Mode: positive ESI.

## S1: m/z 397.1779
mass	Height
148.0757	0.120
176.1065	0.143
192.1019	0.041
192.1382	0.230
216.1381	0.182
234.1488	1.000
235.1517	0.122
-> Ion formula probably C19H29N2O5S+. Observed at 2.1 min.
Assigned peaks: m/z 148.0757 C9H10NO+ | m/z 176.1065 C11H14NO+ | m/z 192.1019 C11H14NO2+ | m/z 192.1382 C12H18NO+ | m/z 216.1381 C14H18NO+ | m/z 234.1488 C14H20NO2+

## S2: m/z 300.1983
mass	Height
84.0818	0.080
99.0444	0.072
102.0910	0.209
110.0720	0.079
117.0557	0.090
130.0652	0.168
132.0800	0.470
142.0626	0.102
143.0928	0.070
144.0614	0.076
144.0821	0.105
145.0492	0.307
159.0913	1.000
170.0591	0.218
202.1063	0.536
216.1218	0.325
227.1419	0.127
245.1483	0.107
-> By mass alone: 99.0444 C5H7O2+. Observed at 1.9 min.

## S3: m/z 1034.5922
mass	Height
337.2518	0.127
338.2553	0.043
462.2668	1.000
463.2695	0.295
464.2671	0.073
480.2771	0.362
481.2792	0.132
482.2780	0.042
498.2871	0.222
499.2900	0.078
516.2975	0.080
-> Ion C46H92N5O16S2+, likely [2M+NH4]+ of C23H44N2O8S; structure open. Another ion of the same compound would help confirm this. Observed at 2.2 min.

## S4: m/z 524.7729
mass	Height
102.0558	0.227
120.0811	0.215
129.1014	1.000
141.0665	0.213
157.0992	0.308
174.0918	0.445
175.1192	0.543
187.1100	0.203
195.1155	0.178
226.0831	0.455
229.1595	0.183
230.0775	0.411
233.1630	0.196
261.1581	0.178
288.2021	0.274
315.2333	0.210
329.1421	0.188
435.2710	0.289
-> By mass alone: 120.0811 C8H10N+, 102.0558 C4H8NO2+. Often a marker: 120.0811 (phenylalanine immonium); isomers are possible. Observed at 2.0 min.

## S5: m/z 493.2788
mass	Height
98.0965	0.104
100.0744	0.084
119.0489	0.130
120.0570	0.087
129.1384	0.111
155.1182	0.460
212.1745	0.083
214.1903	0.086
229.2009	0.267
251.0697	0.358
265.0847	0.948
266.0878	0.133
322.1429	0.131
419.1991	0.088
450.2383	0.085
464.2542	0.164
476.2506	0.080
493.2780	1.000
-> Tentatively O=C1CC2NCCCNCCCCN(CCCN1)C(=O)C1c3c(cccc32)OC1c1ccc(O)cc1 or a related isomer (C28H36N4O4, [M+H]+). Observed at 1.9 min.
Assigned peaks: m/z 98.0965 C6H12N+ | m/z 119.0489 C8H7O+ | m/z 129.1384 C7H17N2+ | m/z 155.1182 C8H15N2O+ | m/z 212.1745 C11H22N3O+ | m/z 214.1903 C11H24N3O+ | m/z 229.2009 C11H25N4O+ | m/z 251.0697 C16H11O3+ | m/z 265.0847 C17H13O3+ | m/z 322.1429 C20H20NO3+ | m/z 450.2383 C26H32N3O4+ | m/z 464.2542 C27H34N3O4+ | m/z 493.2780 C28H37N4O4+ precursor
Candidates for C28H36N4O4 [M+H]+, with the chance of each: O=C1C2c3cc(ccc3OC2c2ccc(O)cc2)C2CC(O)=NCCCN1CCCCNCCCN2, p=27% | O=C1CC2NCCCNCCCCN(CCCN1)C(=O)C=Cc1ccc(O)c(c1)Oc1ccc2cc1, p=15% | O=C1CC2NCCCNCCCCN(CCCN1)C(=O)C1c3c(cccc32)OC1c1ccc(O)cc1, p=14% | other, p=44%

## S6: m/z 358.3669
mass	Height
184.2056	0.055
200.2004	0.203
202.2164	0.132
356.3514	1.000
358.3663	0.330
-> Ion C22H48NO2+, likely [M]+ of C22H48NO2; structure open. Observed at 2.4 min.

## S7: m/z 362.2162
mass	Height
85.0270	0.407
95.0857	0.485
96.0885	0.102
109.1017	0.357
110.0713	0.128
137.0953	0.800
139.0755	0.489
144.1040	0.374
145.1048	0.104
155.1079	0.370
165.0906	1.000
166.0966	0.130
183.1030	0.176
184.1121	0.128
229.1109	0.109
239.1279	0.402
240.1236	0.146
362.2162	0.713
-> Likely the lipid CAR 10:1;O3 (C17H31NO7, [M+H]+). Observed at 1.8 min.
Assigned peaks: m/z 95.0857 C7H11+ | m/z 109.1017 C8H13+ | m/z 137.0953 C9H13O+ | m/z 139.0755 C8H11O2+ | m/z 165.0906 C10H13O2+ | m/z 184.1121 C13H14N+ | m/z 229.1109 C14H15NO2+• | m/z 362.2162 C17H32NO7+ precursor

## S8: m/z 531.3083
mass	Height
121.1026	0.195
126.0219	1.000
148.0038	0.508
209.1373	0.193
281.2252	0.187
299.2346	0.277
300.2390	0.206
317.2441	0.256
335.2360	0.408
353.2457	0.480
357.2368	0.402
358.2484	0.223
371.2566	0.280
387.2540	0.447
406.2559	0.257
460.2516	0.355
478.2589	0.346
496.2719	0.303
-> Ion formula probably C26H47N2O7S+. Likely class: Steroids and steroid derivatives. Observed at 2.2 min.
Assigned peaks: m/z 126.0219 C2H8NO3S+ | m/z 209.1373 C9H21O5+ | m/z 281.2252 C21H29+ | m/z 317.2441 C16H33N2O4+ | m/z 357.2368 C18H33N2O5+ | m/z 358.2484 C23H34O3+• | m/z 371.2566 C24H35O3+ | m/z 460.2516 C26H38NO4S+ | m/z 496.2719 C26H42NO6S+
Candidates for C26H43NO7S [M+NH4]+, with the chance of each: 7-oxo-taurodeoxycholate, CC(CCC(=O)NCCS(=O)(=O)O)C1CCC2C3C(=O)CC4CC(O)CCC4(C)C3CC(O)C12C, p=15% | other, p=85%

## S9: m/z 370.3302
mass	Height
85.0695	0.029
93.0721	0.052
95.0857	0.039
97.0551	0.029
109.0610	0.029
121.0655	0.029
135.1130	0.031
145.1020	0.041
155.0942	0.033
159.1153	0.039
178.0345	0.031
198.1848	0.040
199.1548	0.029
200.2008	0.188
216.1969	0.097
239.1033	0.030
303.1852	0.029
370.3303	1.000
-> Ion formula probably C22H44NO3+. Observed at 2.3 min.

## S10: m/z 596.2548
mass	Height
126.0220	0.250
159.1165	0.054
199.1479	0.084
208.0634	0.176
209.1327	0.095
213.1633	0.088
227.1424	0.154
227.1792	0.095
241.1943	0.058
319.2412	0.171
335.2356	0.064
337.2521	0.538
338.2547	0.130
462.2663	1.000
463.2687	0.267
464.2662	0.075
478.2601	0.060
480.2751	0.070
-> Tentatively 3-Sulfocholyltaurine, CC(CCC(=O)NCCS(=O)(=O)O)C1CCC2C3C(O)CC4CC(OS(=O)(=O)O)CCC4(C)C3CC(O)C12C or a related isomer (C26H45NO10S2, [M+H]+). Likely class: Steroids and steroid derivatives. Observed at 2.1 min.
Assigned peaks: m/z 126.0220 C2H8NO3S+ | m/z 159.1165 C12H15+ | m/z 199.1479 C15H19+ | m/z 208.0634 C7H14NO4S+ | m/z 209.1327 C16H17+ | m/z 213.1633 C16H21+ | m/z 227.1424 C16H19O+ | m/z 227.1792 C17H23+ | m/z 241.1943 C18H25+ | m/z 319.2412 C24H31+ | m/z 335.2356 C24H31O+ | m/z 337.2521 C24H33O+
Candidates for C26H45NO10S2 [M+H]+, with the chance of each: 3-Sulfocholyltaurine, CC(CCC(=O)NCCS(=O)(=O)O)C1CCC2C3C(O)CC4CC(OS(=O)(=O)O)CCC4(C)C3CC(O)C12C, p=40% | CC(CCC(=O)NCCS(=O)(=O)O)C1CCC2C3C(OS(=O)(=O)O)CC4CC(O)CCC4(C)C3CC(O)C12C, p=13% | CC(CCC(=O)NCCS(=O)(=O)O)C1CCC2C3C(OS(=O)(=O)O)C(O)C4CC(O)CCC4(C)C3CCC12C, p=6% | other, p=41%

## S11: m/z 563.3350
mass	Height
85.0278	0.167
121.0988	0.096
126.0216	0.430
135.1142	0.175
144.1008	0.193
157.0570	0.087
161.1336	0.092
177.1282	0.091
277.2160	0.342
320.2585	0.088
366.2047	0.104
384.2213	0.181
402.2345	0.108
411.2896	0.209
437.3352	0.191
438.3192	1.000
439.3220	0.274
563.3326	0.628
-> Ion formula probably C27H51N2O8S+. A better scan would help confirm this. Observed at 2.4 min.
Assigned peaks: m/z 85.0278 C4H5O2+ | m/z 126.0216 C2H8NO3S+ | m/z 177.1282 C12H17O+ | m/z 277.2160 C18H29O2+ | m/z 320.2585 C20H34NO2+ | m/z 384.2213 C20H34NO4S+ | m/z 402.2345 C19H34N2O7+• | m/z 411.2896 C19H43N2O5S+ | m/z 437.3352 C25H45N2O4+ | m/z 438.3192 C25H44NO5+ | m/z 563.3326 C27H51N2O8S+ precursor
Candidates for C27H50N2O8S [M+H]+, with the chance of each: C[N+](C)(C)CC(CC(=O)[O-])OC(=O)CCCCCCCC=CCCCCCCCC(=O)NCCS(=O)(=O)O (in silico), p=11% | other, p=89%

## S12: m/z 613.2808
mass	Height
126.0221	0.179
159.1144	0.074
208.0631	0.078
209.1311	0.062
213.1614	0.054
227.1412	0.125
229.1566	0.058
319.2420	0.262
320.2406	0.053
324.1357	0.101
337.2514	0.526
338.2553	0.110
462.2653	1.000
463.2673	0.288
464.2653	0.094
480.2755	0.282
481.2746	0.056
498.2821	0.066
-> Tentatively 3-Sulfocholyltaurine, CC(CCC(=O)NCCS(=O)(=O)O)C1CCC2C3C(O)CC4CC(OS(=O)(=O)O)CCC4(C)C3CC(O)C12C or a related isomer (C26H45NO10S2, [M+NH4]+). Likely class: Steroids and steroid derivatives. Observed at 2.1 min.
Assigned peaks: m/z 126.0221 C2H8NO3S+ | m/z 208.0631 C7H14NO4S+ | m/z 209.1311 C8H21N2O2S+ | m/z 320.2406 C20H34NS+
Candidates for C26H45NO10S2 [M+NH4]+, with the chance of each: 3-Sulfocholyltaurine, CC(CCC(=O)NCCS(=O)(=O)O)C1CCC2C3C(O)CC4CC(OS(=O)(=O)O)CCC4(C)C3CC(O)C12C, p=28% | CC(CCC(=O)NCCS(=O)(=O)O)C1CCC2C3C(OS(=O)(=O)O)CC4CC(O)CCC4(C)C3CC(O)C12C, p=14% | CC(CCC(=O)NCCS(=O)(=O)O)C1CCC2C3C(O)CC4CC(O)CCC4(C)C3CC(OS(=O)(=O)O)C12C (in silico), p=3% | other, p=55%

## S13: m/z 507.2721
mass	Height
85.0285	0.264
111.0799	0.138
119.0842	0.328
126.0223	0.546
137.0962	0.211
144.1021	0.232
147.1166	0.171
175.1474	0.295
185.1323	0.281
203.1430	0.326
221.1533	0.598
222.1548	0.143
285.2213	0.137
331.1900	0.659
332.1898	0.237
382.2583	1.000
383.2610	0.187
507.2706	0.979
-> Ion C23H43N2O8S+, likely [M+H]+ of C23H42N2O8S; structure open. A better scan would help confirm this. Observed at 2.2 min.
Assigned peaks: m/z 85.0285 C4H5O2+ | m/z 111.0799 C7H11O+ | m/z 126.0223 C2H8NO3S+ | m/z 137.0962 C9H13O+ | m/z 144.1021 C7H14NO2+ | m/z 147.1166 C11H15+ | m/z 175.1474 C13H19+ | m/z 185.1323 C14H17+ | m/z 203.1430 C14H19O+ | m/z 221.1533 C14H21O2+ | m/z 285.2213 C20H29O+ | m/z 331.1900 C20H27O4+ | m/z 332.1898 C16H30NO4S+ | m/z 382.2583 C21H36NO5+ | m/z 507.2706 C23H43N2O8S+ precursor

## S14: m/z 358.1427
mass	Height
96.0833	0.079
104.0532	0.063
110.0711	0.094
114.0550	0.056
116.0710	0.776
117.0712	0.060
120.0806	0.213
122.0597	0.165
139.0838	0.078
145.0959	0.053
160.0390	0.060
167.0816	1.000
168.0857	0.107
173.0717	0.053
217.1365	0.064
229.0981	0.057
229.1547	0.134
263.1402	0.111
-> Ion C15H24N3O5S+, likely [M+H]+ of C15H23N3O5S; structure open. Observed at 1.9 min.
Assigned peaks: m/z 104.0532 C4H10NS+ | m/z 110.0711 C5H8N3+ | m/z 114.0550 C5H8NO2+ | m/z 116.0710 C5H10NO2+ | m/z 120.0806 C8H10N+ | m/z 122.0597 C7H8NO+ | m/z 160.0390 C9H6NO2+ | m/z 167.0816 C8H11N2O2+ | m/z 173.0717 C10H9N2O+ | m/z 217.1365 C10H21N2OS+ | m/z 229.0981 C13H13N2O2+ | m/z 229.1547 C11H21N2O3+ | m/z 263.1402 C14H19N2O3+
Candidates, with the chance of each: CSCCC(NC(=O)C1CCC(=O)N1)C(=O)N1CCCC1C(=O)O as [M+H]+ (in silico), p=20% | Glu-Met-Pro, CSCCC(NC(=O)C(N)CCC(=O)O)C(=O)N1CCCC1C(=O)O as [M+H-H2O]+, p=4% | other, p=76%

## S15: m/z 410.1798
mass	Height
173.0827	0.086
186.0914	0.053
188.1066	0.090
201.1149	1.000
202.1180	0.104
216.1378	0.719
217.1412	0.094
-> Ion formula probably C20H28NO8+. A better scan would help confirm this. Observed at 2.0 min.
Assigned peaks: m/z 186.0914 C12H12NO+ | m/z 188.1066 C12H14NO+ | m/z 201.1149 C13H15NO+• | m/z 216.1378 C14H18NO+

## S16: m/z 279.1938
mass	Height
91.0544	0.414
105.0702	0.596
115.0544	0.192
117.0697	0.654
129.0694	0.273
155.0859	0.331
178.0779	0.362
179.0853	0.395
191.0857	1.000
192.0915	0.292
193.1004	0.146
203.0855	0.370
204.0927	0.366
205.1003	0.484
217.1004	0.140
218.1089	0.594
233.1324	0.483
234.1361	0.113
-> By mass alone: 117.0697 C9H9+, 105.0702 C8H9+, 91.0544 C7H7+. Often a marker: 91.0544 (benzyl or tropylium); isomers are possible. Observed at 2.5 min.

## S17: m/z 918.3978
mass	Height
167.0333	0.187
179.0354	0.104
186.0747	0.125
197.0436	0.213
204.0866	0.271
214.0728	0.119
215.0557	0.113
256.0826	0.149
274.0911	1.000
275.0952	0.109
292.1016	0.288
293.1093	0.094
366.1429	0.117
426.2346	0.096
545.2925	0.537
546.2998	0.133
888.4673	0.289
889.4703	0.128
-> Unassigned. Observed at 1.9 min.

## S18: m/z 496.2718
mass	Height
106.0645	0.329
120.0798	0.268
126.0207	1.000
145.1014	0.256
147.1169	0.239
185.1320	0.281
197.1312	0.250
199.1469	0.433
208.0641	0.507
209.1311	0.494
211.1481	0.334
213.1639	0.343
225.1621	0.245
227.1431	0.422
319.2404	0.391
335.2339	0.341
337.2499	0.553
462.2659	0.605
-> Ion formula C26H42NO6S+; adduct and structure open. Likely class: Steroids and steroid derivatives. Observed at 2.2 min.
Assigned peaks: m/z 106.0645 C7H8N+ | m/z 120.0798 C8H10N+ | m/z 145.1014 C11H13+ | m/z 147.1169 C11H15+ | m/z 185.1320 C14H17+ | m/z 197.1312 C15H17+ | m/z 199.1469 C15H19+ | m/z 208.0641 C7H14NO4S+ | m/z 209.1311 C16H17+ | m/z 211.1481 C16H19+ | m/z 213.1639 C16H21+ | m/z 227.1431 C16H19O+ | m/z 319.2404 C24H31+

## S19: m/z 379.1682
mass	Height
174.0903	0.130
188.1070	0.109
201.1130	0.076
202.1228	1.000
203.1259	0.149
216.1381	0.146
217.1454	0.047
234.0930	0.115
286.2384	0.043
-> Ion C19H27N2O4S+, likely [M+H]+ of C19H26N2O4S; structure open. A better scan would help confirm this. Observed at 2.3 min.
Assigned peaks: m/z 174.0903 C11H12NO+ | m/z 188.1070 C12H14NO+ | m/z 201.1130 C10H17O4+ | m/z 202.1228 C13H16NO+ | m/z 216.1381 C14H18NO+

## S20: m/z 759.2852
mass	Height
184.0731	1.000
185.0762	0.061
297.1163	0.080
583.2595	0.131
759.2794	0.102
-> Formula candidates: C39H43N4O12+ (92% of fragment height). Observed at 2.5 min.

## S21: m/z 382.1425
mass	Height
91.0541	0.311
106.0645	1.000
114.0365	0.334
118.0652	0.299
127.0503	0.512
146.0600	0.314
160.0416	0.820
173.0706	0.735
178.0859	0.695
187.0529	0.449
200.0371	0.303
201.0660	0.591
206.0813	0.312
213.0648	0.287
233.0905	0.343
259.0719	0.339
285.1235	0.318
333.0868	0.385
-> Ion C17H24N3O5S+, likely [M+H]+ of C17H23N3O5S; structure open. A better scan would help confirm this. Observed at 2.0 min.
Assigned peaks: m/z 91.0541 C7H7+ | m/z 106.0645 C7H8N+ | m/z 114.0365 C5H8NS+ | m/z 118.0652 C8H8N+ | m/z 127.0503 C5H7N2O2+ | m/z 146.0600 C9H8NO+ | m/z 173.0706 C10H9N2O+ | m/z 178.0859 C10H12NO2+ | m/z 187.0529 C7H11N2O2S+ | m/z 200.0371 C8H10NO3S+ | m/z 201.0660 C11H9N2O2+ | m/z 206.0813 C11H12NO3+ | m/z 213.0648 C12H9N2O2+ | m/z 233.0905 C12H13N2O3+ | m/z 259.0719 C13H11N2O4+ | m/z 285.1235 C16H17N2O3+
Candidates for C17H23N3O5S [M+H]+, with the chance of each: COC(=O)C(NC(=O)C(N)c1ccccc1)C1NC(C(=O)O)C(C)(C)S1 (in silico), p=7% | CC1(C)SC(CC(NC(=O)C(N)c2ccccc2)C(=O)O)NC1C(=O)O, p=3% | other, p=90%

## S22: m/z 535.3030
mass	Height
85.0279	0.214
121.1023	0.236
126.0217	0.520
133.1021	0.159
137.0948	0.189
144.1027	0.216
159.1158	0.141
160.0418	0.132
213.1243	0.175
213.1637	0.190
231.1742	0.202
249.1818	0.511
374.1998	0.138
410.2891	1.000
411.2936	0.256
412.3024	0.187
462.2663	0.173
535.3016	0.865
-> Ion C25H47N2O8S+, likely [M+H]+ of C25H46N2O8S; structure open. Observed at 2.3 min.
Assigned peaks: m/z 85.0279 C4H5O2+ | m/z 126.0217 C2H8NO3S+ | m/z 133.1021 C10H13+ | m/z 144.1027 C7H14NO2+ | m/z 159.1158 C12H15+ | m/z 160.0418 C6H10NO2S+ | m/z 213.1243 C10H17N2O3+ | m/z 213.1637 C16H21+ | m/z 231.1742 C16H23O+ | m/z 249.1818 C11H25N2O4+ | m/z 374.1998 C18H32NO5S+ | m/z 410.2891 C23H40NO5+ | m/z 535.3016 C25H47N2O8S+ precursor
Candidates for C25H46N2O8S [M+H]+, with the chance of each: C[N+](C)(C)CC(CC(=O)[O-])OC(=O)CCCCCCCC=CCCCCCC(=O)NCCS(=O)(=O)O (in silico), p=21% | other, p=79%

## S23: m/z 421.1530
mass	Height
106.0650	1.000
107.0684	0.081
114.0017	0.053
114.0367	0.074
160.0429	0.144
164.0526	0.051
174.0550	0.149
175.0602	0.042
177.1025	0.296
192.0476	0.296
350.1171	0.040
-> Tentatively CC(N)C(=O)NC(C(=O)NC1C(=O)N2C1SC(C)(C)C2C(=O)O)c1ccccc1 or a related isomer (C19H24N4O5S, [M+H]+). Likely class: Peptidomimetics. Observed at 2.0 min.
Assigned peaks: m/z 106.0650 C7H8N+ | m/z 114.0017 C4H4NOS+ | m/z 114.0367 C5H8NS+ | m/z 160.0429 C6H10NO2S+ | m/z 164.0526 C9H10NS+ | m/z 174.0550 C10H8NO2+ | m/z 177.1025 C10H13N2O+ | m/z 192.0476 C10H10NOS+ | m/z 350.1171 C16H20N3O4S+
Candidates for C19H24N4O5S [M+H]+, with the chance of each: CC(N)C(=O)NC(C(=O)NC1C(=O)N2C1SC(C)(C)C2C(=O)O)c1ccccc1, p=62% | other, p=38%

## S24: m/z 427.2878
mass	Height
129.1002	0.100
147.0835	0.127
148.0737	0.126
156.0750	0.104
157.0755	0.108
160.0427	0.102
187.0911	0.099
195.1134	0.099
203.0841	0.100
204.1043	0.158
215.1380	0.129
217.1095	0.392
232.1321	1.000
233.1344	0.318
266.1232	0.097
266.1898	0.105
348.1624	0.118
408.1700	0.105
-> By mass alone: 157.0755 C10H9N2+. Observed at 2.0 min.

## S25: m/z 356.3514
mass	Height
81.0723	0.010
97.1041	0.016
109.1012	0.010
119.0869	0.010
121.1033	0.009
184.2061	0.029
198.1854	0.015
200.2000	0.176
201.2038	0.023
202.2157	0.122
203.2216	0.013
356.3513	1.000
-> Ion formula C22H46NO2+; adduct and structure open. A better scan would help confirm this. Observed at 2.4 min.
Assigned peaks: m/z 109.1012 C8H13+ | m/z 184.2061 C12H26N+ | m/z 198.1854 C12H24NO+ | m/z 200.2000 C12H26NO+ | m/z 202.2157 C12H28NO+ | m/z 356.3513 C22H46NO2+ precursor

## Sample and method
Organism or sample type: Mus musculus
Mass spectrometer: impact
Genotype: ApoE knockout
Material: feces
Title: ApoE-Knockout Mice Hypoxia Antibiotics
